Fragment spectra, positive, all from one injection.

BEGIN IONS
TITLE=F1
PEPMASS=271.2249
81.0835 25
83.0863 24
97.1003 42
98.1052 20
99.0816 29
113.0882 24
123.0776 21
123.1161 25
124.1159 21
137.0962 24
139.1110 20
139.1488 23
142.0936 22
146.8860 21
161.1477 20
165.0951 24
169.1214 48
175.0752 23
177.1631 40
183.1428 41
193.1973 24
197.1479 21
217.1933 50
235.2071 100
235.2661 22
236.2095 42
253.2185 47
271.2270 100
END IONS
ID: Ion formula probably C16H31O3+. A better scan would help confirm this. (p = 0.87). Retention 349 s.
Fragment ions: 83.0863 C6H11+ (loss of C10H20O3); 97.1003 C7H13+ (loss of C9H18O3); 99.0816 C6H11O+ (loss of C10H20O2); 123.1161 C9H15+ (loss of C7H16O3); 137.0962 C9H13O+ (loss of C7H18O2); 139.1110 C9H15O+ (loss of C7H16O2); 139.1488 C10H19+ (loss of C6H12O3); 169.1214 C10H17O2+ (loss of C6H14O); 177.1631 C13H21+ (loss of C3H10O3); 193.1973 C14H25+ (loss of C2H6O3); 217.1933 C16H25+ (loss of 3 H2O); 235.2071 C16H27O+ (loss of 2 H2O); 253.2185 C16H29O2+ (loss of H2O); 271.2270 precursor

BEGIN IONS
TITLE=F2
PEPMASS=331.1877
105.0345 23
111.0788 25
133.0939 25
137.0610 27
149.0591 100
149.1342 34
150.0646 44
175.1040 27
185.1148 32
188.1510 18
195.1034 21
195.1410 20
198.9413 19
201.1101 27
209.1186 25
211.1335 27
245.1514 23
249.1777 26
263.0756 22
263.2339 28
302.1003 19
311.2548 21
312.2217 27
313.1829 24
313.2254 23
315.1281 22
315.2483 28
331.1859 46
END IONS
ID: Ion formula probably C20H27O4+. A better scan would help confirm this. Retention 351 s.

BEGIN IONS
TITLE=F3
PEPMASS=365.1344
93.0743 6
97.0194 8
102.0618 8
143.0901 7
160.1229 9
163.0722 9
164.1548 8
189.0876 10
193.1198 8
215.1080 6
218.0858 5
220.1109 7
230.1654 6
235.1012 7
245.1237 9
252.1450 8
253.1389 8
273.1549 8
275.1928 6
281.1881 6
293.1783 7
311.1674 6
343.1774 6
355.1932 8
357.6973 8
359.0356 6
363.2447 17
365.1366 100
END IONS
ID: Ion formula C20H22NaO5+; adduct and structure open. Another ion of the same compound would help confirm this. Retention 353 s.

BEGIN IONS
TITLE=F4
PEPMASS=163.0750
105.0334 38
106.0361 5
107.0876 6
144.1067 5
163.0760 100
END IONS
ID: Ion formula probably C10H11O2+. Possibly formed in the source. (p = 0.87). Retention 355 s.
Fragment ions: 105.0334 C7H5O+ (loss of C3H6O); 163.0760 precursor

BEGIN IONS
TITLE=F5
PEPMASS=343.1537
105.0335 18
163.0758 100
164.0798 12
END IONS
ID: [M+H]+ of C20H22O5; best candidate, uncertain: Di(propylene glycol) dibenzoate, CC(COCC(C)OC(=O)c1ccccc1)OC(=O)c1ccccc1. Class: Benzene and substituted derivatives. (p = 0.61). Retention 357 s.
Possible structures for C20H22O5 [M+H]+ (probability): Di(propylene glycol) dibenzoate, CC(COCC(C)OC(=O)c1ccccc1)OC(=O)c1ccccc1 0.61; 2-(2-benzoyloxypropoxy)propyl benzoate, CC(COC(=O)c1ccccc1)OCC(C)OC(=O)c1ccccc1 0.11; 3-(3-benzoyloxypropoxy)propyl benzoate, O=C(OCCCOCCCOC(=O)c1ccccc1)c1ccccc1 0.10; 2-(1-benzoyloxypropan-2-yloxy)propyl benzoate, CC(COC(=O)c1ccccc1)OC(C)COC(=O)c1ccccc1 0.09; other 0.09
Fragment ions: 105.0335 C7H5O+; 163.0758 C10H11O2+ (loss of C10H12O3)

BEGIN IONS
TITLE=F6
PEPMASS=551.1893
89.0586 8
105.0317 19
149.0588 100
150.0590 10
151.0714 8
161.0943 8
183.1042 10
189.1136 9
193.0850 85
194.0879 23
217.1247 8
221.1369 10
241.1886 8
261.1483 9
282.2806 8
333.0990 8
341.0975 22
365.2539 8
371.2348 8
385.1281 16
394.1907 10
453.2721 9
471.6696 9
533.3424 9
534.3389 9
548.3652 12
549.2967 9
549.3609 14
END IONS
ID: Fragments with one fitting formula: 89.0586 C4H9O2+. Ranked ion formulas (unconfirmed): C22H35N2O12S+ (score 0.08, explains 73%). Retention 360 s.

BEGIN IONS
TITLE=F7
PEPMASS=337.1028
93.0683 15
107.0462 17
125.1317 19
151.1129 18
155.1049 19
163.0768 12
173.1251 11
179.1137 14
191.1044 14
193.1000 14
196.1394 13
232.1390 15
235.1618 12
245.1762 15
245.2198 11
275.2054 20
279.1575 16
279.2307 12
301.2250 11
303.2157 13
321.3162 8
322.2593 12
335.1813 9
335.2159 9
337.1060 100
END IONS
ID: Ion formula probably C18H18NaO5+. Another ion of the same compound would help confirm this. Retention 361 s.

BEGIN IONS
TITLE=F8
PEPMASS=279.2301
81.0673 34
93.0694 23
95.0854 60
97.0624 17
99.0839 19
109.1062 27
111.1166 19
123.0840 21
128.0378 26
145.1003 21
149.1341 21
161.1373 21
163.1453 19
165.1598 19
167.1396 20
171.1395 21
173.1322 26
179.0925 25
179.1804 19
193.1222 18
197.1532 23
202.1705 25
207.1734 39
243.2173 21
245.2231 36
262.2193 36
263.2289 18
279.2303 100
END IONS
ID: Ion formula probably C18H31O2+. Much of the strong signal is not assigned to this ion. Retention 362 s.

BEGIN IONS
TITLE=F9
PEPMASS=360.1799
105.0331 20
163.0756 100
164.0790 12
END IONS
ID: [M+NH4]+ of C20H22O5; best candidate, uncertain: Di(propylene glycol) dibenzoate, CC(COCC(C)OC(=O)c1ccccc1)OC(=O)c1ccccc1. Class: Benzene and substituted derivatives. (p = 0.63). Retention 365 s.
Possible structures for C20H22O5 [M+NH4]+ (probability): Di(propylene glycol) dibenzoate, CC(COCC(C)OC(=O)c1ccccc1)OC(=O)c1ccccc1 0.63; 2-(2-benzoyloxypropoxy)propyl benzoate, CC(COC(=O)c1ccccc1)OCC(C)OC(=O)c1ccccc1 0.14; 2-(1-benzoyloxypropan-2-yloxy)propyl benzoate, CC(COC(=O)c1ccccc1)OC(C)COC(=O)c1ccccc1 0.06; 3-(3-benzoyloxypropoxy)propyl benzoate, O=C(OCCCOCCCOC(=O)c1ccccc1)c1ccccc1 0.04; other 0.13
Fragment ions: 105.0331 C7H5O+; 163.0756 C10H11O2+ (loss of C10H15NO3)

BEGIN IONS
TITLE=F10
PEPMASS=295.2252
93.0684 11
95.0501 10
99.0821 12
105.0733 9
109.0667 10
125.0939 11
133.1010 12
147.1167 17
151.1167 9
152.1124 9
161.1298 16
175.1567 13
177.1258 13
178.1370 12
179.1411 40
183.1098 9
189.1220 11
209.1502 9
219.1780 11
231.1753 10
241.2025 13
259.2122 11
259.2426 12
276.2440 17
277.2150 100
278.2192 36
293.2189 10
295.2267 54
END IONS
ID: A weak lead: FA 18:3;O, C18H30O3, [M+H]+. (p = 0.56). Retention 366 s.
Fragment ions: 93.0684 C7H9+; 95.0501 C6H7O+; 99.0821 C6H11O+ (loss of C12H20O2); 109.0667 C7H9O+ (loss of C11H22O2); 133.1010 C10H13+ (loss of C8H18O3); 147.1167 C11H15+ (loss of C7H16O3); 177.1258 C12H17O+ (loss of C6H14O2); 179.1411 C12H19O+ (loss of C6H12O2); 231.1753 C16H23O+ (loss of C2H8O2); 277.2150 C18H29O2+ (loss of H2O); 295.2267 precursor

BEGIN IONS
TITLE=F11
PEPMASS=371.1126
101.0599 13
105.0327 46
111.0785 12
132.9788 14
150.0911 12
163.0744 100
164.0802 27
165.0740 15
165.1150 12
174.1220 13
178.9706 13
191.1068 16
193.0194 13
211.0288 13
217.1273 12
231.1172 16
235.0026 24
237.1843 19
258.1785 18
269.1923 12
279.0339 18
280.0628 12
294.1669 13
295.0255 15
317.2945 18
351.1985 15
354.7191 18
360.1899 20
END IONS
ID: Ion formula probably C20H19O7+. Much of the strong signal is not assigned to this ion. Retention 368 s.

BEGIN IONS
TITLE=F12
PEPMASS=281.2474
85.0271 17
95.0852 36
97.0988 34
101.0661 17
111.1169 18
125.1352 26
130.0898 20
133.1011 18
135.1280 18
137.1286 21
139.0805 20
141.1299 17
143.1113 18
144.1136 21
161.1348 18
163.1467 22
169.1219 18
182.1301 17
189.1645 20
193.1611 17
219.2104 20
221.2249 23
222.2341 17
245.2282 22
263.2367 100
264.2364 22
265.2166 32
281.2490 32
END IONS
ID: Ion formula C18H33O2+; adduct and structure open. (p = 0.99). Retention 370 s.
Fragment ions: 85.0271 C4H5O2+ (loss of C14H28); 95.0852 C7H11+ (loss of C11H22O2); 111.1169 C8H15+ (loss of C10H18O2); 133.1011 C10H13+ (loss of C8H20O2); 163.1467 C12H19+ (loss of C6H14O2); 169.1219 C10H17O2+ (loss of C8H16); 193.1611 C13H21O+ (loss of C5H12O); 219.2104 C16H27+ (loss of C2H6O2); 221.2249 C16H29+ (loss of C2H4O2); 245.2282 C18H29+ (loss of 2 H2O); 263.2367 C18H31O+ (loss of H2O); 265.2166 C17H29O2+ (loss of CH4); 281.2490 precursor

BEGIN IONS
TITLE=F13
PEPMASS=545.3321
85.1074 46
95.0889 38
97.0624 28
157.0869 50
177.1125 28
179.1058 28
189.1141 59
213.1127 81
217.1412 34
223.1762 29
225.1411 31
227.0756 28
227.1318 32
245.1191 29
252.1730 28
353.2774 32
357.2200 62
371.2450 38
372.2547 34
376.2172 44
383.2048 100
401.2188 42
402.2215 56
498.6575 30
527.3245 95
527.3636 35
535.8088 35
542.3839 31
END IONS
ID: Losses from the precursor: H2O to 527.3245. Ranked ion formulas (unconfirmed): C27H50N2O7P+ (score 0.12, explains 78%). Retention 370 s.

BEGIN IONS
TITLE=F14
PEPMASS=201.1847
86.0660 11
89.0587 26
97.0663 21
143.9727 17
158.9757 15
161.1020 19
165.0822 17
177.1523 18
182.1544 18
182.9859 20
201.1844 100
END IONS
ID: Ion formula probably C12H25O2+. Retention 375 s.

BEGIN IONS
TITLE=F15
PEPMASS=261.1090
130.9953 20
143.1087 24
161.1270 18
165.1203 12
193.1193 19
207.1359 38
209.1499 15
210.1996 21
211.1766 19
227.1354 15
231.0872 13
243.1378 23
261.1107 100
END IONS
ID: Ion formula probably C13H18NaO4+. Another ion of the same compound would help confirm this. Much of the strong signal is not assigned to this ion. Retention 378 s.

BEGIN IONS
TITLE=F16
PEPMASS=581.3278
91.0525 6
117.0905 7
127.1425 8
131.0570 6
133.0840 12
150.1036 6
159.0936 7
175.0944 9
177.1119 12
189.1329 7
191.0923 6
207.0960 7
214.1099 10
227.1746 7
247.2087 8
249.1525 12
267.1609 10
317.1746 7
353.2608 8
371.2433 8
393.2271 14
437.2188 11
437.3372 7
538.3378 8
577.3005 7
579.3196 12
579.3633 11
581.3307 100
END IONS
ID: Ion formula probably C29H50NaO10+. Another ion of the same compound would help confirm this. Retention 380 s.

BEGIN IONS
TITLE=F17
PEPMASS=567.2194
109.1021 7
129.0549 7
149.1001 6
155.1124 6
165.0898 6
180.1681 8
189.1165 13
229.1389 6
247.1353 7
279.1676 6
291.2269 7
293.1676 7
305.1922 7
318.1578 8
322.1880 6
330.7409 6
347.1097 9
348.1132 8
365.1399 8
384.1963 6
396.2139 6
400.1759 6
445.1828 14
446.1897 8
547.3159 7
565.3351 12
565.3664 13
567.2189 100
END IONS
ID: Ion formula probably C29H36NaO10+. Retention 380 s.

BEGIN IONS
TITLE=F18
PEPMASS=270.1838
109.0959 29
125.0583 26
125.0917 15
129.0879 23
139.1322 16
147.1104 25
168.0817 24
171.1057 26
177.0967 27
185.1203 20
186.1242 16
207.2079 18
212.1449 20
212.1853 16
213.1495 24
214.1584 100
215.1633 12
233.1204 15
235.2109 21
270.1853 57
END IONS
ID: Ion formula C18H24NO+; adduct and structure open. A better scan would help confirm this. Retention 384 s.

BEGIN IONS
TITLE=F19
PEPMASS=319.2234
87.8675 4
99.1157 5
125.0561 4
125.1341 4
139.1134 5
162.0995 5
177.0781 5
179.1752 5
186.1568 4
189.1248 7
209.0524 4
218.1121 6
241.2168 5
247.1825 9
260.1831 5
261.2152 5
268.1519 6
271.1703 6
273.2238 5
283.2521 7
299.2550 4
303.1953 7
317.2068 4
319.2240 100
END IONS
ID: Ion formula probably C20H31O3+. A better scan would help confirm this. Retention 385 s.

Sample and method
Instrument: maXis
Run type: blank
Method: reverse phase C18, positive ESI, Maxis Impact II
Study: Lululemon clothes study
Accession: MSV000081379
